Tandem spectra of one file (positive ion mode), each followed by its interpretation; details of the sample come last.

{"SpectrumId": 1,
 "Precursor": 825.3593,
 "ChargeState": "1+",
 "peaks": [[433.0565, 100, "C23H13O9+"], [387.0511, 53], [445.0565, 38], [825.3600, 36, "precursor"], [399.0511, 29], [434.0593, 13], [459.0722, 9], [565.5181, 8], [415.0458, 8], [413.0668, 7, "C24H13O7+"], [388.0541, 6], [427.0456, 6], [145.0969, 4], [446.0594, 4]]}
Interpretation: Ion formula probably C44H59KNaO11+. This ion alone may not settle the call. Elutes at 8.2 min.

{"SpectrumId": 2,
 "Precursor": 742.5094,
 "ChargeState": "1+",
 "peaks": [[657.4355, 100, "C39H61O8+ (CH11NO3 lost)"], [125.0960, 56, "C8H13O+"], [265.1796, 52, "C16H25O3+"], [639.4250, 45, "C39H59O7+"], [675.4460, 30, "C39H63O9+ (CH9NO2 lost)"], [461.3264, 26, "C28H45O5+"], [621.4143, 25], [658.4391, 23], [167.1065, 21, "C10H15O2+"], [247.1690, 21, "C16H23O2+"], [149.0960, 21, "C10H13O+"], [515.3361, 21], [107.0854, 20, "C8H11+"], [207.1379, 19, "C13H19O2+"]]}
Interpretation: Tentatively Nigericin, COC1CC(CC2CCC(C)C(C(C)C(=O)O)O2)OC2(OC(C)(C3CCC(C)(C4OC(C5OC(O)(CO)C(C)CC5C)CC4C)O3)CC2C)C1C (C40H68O11, [M+NH4]+). Elutes at 8.0 min.
Possible structures for C40H68O11 [M+NH4]+ (probability): Nigericin, COC1CC(CC2CCC(C)C(C(C)C(=O)O)O2)OC2(OC(C)(C3CCC(C)(C4OC(C5OC(O)(CO)C(C)CC5C)CC4C)O3)CC2C)C1C, p=0.53 | Abierixin, COC1CC(CC(O)CCC(C)C=C(C)C(=O)O)OC2(OC(C)(C3CCC(C)(C4OC(C5OC(O)(CO)C(C)CC5C)CC4C)O3)CC2C)C1C, p=0.14 | none of these, p=0.33

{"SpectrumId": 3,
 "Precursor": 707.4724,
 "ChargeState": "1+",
 "peaks": [[265.1797, 100, "C16H25O3+"], [125.0960, 92, "C8H13O+"], [167.1066, 66, "C10H15O2+"], [149.0960, 52, "C10H13O+"], [107.0854, 45, "C8H11+"], [247.1691, 33, "C16H23O2+"], [123.0803, 28, "C8H11O+"], [137.0960, 27, "C9H13O+"], [109.1011, 21, "C8H13+"], [159.1167, 18, "C12H15+"], [153.0909, 16, "C9H13O2+"], [263.1639, 16, "C16H23O3+"], [177.1273, 16, "C12H17O+"], [205.1222, 14, "C13H17O2+"]]}
Interpretation: Composition C40H67O10+; not identified further. Elutes at 8.2 min.
Possible structures (probability): Nigericin, COC1CC(CC2CCC(C)C(C(C)C(=O)O)O2)OC2(OC(C)(C3CCC(C)(C4OC(C5OC(O)(CO)C(C)CC5C)CC4C)O3)CC2C)C1C as [M+H-H2O]+, p=0.20 | COC1CC(CC2CCC(C)C(C(C)C(=O)O)O2)OC2(OC(C)(C3CCC(C)(C4OC(C5OC(C=O)C(C)CC5C)CC4C)O3)CC2C)C1C as [M+H]+, p=0.08 | Abierixin, COC1CC(CC(O)CCC(C)C=C(C)C(=O)O)OC2(OC(C)(C3CCC(C)(C4OC(C5OC(O)(CO)C(C)CC5C)CC4C)O3)CC2C)C1C as [M+H-H2O]+, p=0.06 | none of these, p=0.66

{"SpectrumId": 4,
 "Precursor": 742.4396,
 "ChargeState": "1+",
 "peaks": [[126.0913, 100, "C7H12NO+"], [145.0971, 41, "C6H13N2O2+"], [367.2953, 31, "C21H39N2O3+"], [376.1502, 18, "C18H22N3O6+"], [100.0756, 15, "C5H10NO+"], [171.0763, 12, "C7H11N2O3+"], [656.4518, 10, "C37H60N4O6+•"], [358.1397, 9, "C18H20N3O5+"], [657.4558, 7], [223.2054, 5, "C15H27O+"], [639.4454, 5, "C37H59N4O5+"], [638.4421, 4], [368.2979, 4], [127.0947, 4]]}
Interpretation: Ion C39H60N5O9+, likely [M+H]+ of C39H59N5O9; structure open. Elutes at 7.8 min.
Possible structures for C39H59N5O9 [M+H]+ (probability): CCCCCCCCCCCC(OC(=O)C(CCCCN(O)C(C)=O)NC(=O)c1coc(-c2ccccc2)n1)C(C)C(=O)NC1CCCCN(O)C1=O (in silico), p=0.16 | Nocardimicin C, CCCCCCCCCCCC(OC(=O)C(CCCCN(O)C(C)=O)NC(=O)c1coc(-c2ccccc2O)n1)C(C)C(=O)NC1CCCCNC1=O, p=0.06 | none of these, p=0.78

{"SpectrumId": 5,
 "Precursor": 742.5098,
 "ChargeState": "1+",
 "peaks": [[657.4357, 100, "C39H61O8+ (CH11NO3 lost)"], [265.1797, 49, "C16H25O3+"], [639.4254, 46, "C39H59O7+"], [125.0961, 42, "C8H13O+"], [675.4469, 34, "C39H63O9+ (CH9NO2 lost)"], [658.4393, 24], [515.3365, 23], [621.4155, 21], [461.3275, 20, "C28H45O5+"], [331.2266, 19, "C21H31O3+"], [321.2058, 19, "C19H29O4+"], [497.3257, 19], [247.1691, 18, "C16H23O2+"], [167.1067, 18, "C10H15O2+"]]}
Interpretation: Tentatively Nigericin, COC1CC(CC2CCC(C)C(C(C)C(=O)O)O2)OC2(OC(C)(C3CCC(C)(C4OC(C5OC(O)(CO)C(C)CC5C)CC4C)O3)CC2C)C1C (C40H68O11, [M+NH4]+). Elutes at 8.2 min.
Possible structures for C40H68O11 [M+NH4]+ (probability): Nigericin, COC1CC(CC2CCC(C)C(C(C)C(=O)O)O2)OC2(OC(C)(C3CCC(C)(C4OC(C5OC(O)(CO)C(C)CC5C)CC4C)O3)CC2C)C1C, p=0.53 | Abierixin, COC1CC(CC(O)CCC(C)C=C(C)C(=O)O)OC2(OC(C)(C3CCC(C)(C4OC(C5OC(O)(CO)C(C)CC5C)CC4C)O3)CC2C)C1C, p=0.14 | none of these, p=0.33

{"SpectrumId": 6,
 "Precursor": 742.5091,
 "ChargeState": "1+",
 "peaks": [[657.4355, 100, "C39H61O8+ (CH11NO3 lost)"], [265.1795, 51, "C16H25O3+"], [125.0960, 49, "C8H13O+"], [639.4250, 47, "C39H59O7+"], [675.4461, 36, "C39H63O9+ (CH9NO2 lost)"], [621.4144, 24], [658.4388, 24], [461.3273, 24, "C28H45O5+"], [331.2263, 23, "C21H31O3+"], [515.3360, 22], [247.1690, 21, "C16H23O2+"], [207.1377, 20, "C13H19O2+"], [167.1065, 19, "C10H15O2+"], [149.0959, 18, "C10H13O+"]]}
Interpretation: Tentatively Nigericin, COC1CC(CC2CCC(C)C(C(C)C(=O)O)O2)OC2(OC(C)(C3CCC(C)(C4OC(C5OC(O)(CO)C(C)CC5C)CC4C)O3)CC2C)C1C (C40H68O11, [M+NH4]+). Elutes at 8.1 min.
Possible structures for C40H68O11 [M+NH4]+ (probability): Nigericin, COC1CC(CC2CCC(C)C(C(C)C(=O)O)O2)OC2(OC(C)(C3CCC(C)(C4OC(C5OC(O)(CO)C(C)CC5C)CC4C)O3)CC2C)C1C, p=0.53 | Abierixin, COC1CC(CC(O)CCC(C)C=C(C)C(=O)O)OC2(OC(C)(C3CCC(C)(C4OC(C5OC(O)(CO)C(C)CC5C)CC4C)O3)CC2C)C1C, p=0.14 | none of these, p=0.33

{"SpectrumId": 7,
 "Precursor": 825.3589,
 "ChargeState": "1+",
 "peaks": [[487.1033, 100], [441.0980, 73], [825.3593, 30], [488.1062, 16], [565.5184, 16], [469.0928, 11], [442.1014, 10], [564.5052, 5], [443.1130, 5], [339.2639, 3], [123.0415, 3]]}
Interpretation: Ion formula probably C44H59KNaO11+. This ion alone may not settle the call. Elutes at 8.0 min.

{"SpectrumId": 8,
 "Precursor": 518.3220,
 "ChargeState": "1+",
 "peaks": [[475.2793, 100, "C22H45NaO7P+ (C2H5N lost)"], [457.2686, 22, "C22H43NaO6P+ (C2H7NO lost)"], [476.2825, 15], [355.3206, 10, "C22H43O3+"], [518.3218, 7, "precursor"], [120.9648, 3]]}
Interpretation: Tentatively the lipid LPE 19:0 (C24H50NO7P, [M+Na]+). Elutes at 7.8 min.

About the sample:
Acquired on: Q Exactive
Study design: Culture extracts of about 100 Streptomyces strains grown on ISP-2 agar medium were profiled by untargeted LC-MS/MS to expand public MS/MS data on actinomycete natural products. The design is a survey of many strains, with no treatment comparison.
Run details: run type: pooled QC; method: C18 reversed phase, positive mode DDA, Q Exactive
Dataset: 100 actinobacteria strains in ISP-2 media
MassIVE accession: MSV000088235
